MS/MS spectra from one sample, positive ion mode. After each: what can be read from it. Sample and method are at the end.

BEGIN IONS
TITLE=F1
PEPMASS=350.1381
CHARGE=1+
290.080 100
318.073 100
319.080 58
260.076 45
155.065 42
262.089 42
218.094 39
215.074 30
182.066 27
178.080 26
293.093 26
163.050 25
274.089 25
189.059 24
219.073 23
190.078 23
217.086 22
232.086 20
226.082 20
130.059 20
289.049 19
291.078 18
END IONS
Losses from the precursor: C5H8O4 to 218.094. tR 29.3 min.

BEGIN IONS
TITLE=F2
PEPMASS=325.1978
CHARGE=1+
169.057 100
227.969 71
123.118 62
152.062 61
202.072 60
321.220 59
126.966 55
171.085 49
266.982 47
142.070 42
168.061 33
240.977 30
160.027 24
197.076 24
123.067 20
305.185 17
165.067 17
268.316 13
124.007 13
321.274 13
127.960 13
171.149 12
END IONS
Small ions: 171.149 C9H19N2O+, 123.067 C5H7N4+. tR 29.3 min.

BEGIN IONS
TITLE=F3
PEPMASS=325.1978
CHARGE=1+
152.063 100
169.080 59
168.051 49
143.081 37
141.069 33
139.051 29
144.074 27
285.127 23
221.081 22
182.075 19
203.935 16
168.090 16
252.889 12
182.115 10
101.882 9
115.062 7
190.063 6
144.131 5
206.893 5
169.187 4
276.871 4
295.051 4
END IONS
Small ions: 141.069 C11H9+. tR 29.3 min.

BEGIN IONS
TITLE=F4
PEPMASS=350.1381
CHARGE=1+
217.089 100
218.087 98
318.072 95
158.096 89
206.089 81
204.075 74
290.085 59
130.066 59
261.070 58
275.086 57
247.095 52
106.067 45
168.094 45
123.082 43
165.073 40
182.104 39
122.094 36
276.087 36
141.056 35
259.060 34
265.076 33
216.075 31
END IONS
Small ions: 158.096 C11H12N+. tR 29.4 min.

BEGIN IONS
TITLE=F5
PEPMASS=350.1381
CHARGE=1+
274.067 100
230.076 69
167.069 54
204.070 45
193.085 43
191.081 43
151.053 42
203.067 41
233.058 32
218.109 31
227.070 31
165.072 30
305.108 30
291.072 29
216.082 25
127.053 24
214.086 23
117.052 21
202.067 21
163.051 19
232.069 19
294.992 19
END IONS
Small ions: 127.053 C10H7+. tR 29.4 min.

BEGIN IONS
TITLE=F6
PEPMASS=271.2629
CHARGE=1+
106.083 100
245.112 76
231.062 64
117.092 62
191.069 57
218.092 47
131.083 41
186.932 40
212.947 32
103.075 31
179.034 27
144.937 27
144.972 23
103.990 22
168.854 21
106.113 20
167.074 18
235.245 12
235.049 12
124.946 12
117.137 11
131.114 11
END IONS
Small ions: 103.075 C5H11O2+. tR 29.5 min.

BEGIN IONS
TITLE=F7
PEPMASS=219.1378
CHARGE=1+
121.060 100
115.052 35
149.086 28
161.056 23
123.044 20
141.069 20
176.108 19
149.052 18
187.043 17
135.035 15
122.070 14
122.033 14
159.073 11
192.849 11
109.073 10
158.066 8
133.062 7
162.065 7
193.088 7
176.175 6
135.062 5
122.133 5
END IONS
No confident match or formula. tR 29.7 min.

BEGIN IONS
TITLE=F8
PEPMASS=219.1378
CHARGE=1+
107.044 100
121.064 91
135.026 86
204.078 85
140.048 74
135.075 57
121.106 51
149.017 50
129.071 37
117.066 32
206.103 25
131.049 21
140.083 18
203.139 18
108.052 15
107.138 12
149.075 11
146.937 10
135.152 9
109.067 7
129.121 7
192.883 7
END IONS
Tentative composition C14H19O2+. This spectrum alone may not be enough to confirm it. Some main peaks are unassigned, so the spectrum may be mixed. tR 29.8 min.

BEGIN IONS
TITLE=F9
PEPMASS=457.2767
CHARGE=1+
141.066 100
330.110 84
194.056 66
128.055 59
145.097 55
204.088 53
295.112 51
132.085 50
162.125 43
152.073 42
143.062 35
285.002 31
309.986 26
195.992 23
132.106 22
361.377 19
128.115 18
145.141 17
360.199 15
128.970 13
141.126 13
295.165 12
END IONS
Small ions: 145.097 C6H13N2O2+, 141.066 C6H9N2O2+. tR 30.0 min.

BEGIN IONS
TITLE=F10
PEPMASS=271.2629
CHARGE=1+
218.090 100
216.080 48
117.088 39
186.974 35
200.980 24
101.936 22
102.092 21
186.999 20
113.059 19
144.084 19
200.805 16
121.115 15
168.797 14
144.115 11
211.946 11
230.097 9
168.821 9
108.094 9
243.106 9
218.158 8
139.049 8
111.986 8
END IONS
Unknown. tR 30.1 min.

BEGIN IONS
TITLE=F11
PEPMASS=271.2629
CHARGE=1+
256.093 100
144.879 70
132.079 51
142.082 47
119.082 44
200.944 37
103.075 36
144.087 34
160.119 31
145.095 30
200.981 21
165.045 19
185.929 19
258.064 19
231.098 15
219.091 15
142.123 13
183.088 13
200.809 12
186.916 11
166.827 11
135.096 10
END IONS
Small ions: 103.075 C5H11O2+. tR 30.3 min.

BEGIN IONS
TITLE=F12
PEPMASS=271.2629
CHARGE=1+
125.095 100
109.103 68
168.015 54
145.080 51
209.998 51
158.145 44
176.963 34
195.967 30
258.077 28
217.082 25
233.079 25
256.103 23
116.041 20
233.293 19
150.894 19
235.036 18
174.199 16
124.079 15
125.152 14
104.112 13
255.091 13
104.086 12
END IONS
Tentative composition C17H35O2+. Some main peaks are unassigned, so the spectrum may be mixed. tR 30.4 min.

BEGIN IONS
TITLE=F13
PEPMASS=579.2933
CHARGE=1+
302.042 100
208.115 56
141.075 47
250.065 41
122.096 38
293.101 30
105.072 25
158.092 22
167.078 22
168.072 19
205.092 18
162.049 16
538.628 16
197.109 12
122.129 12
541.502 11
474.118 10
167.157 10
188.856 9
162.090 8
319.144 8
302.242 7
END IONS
Small ions: 158.092 C6H12N3O2+, 122.096 C8H12N+. tR 31.0 min.

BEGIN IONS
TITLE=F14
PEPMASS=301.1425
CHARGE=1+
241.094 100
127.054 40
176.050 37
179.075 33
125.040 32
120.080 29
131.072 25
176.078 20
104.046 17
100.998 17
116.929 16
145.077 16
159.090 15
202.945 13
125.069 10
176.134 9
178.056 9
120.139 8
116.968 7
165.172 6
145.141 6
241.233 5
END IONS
Small ions: 127.054 C10H7+, 120.080 C8H10N+. Possible markers: 120.080 (phenylalanine immonium). tR 31.4 min.

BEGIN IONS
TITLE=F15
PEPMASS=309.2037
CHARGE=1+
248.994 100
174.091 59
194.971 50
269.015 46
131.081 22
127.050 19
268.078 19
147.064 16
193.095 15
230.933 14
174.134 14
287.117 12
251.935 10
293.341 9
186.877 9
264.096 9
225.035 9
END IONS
Small ions: 174.134 C6H16N5O+, 131.081 C5H11N2O2+. tR 32.3 min.

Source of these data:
Organism or sample type: Mostuea brunonis
MS platform: Agilent 6530 QTOF
Preparation in this study: Stem alkaloid extract analysed on an Agilent 6530 QTOF.
Sample metadata: material: stem; method: Agilent 6530 QTOF; extract: alkaloid extract
Project: Mostuea brunonis stem alkaloid extract
Keywords: Alkaloid, sarpagane, Gelsemiaceae
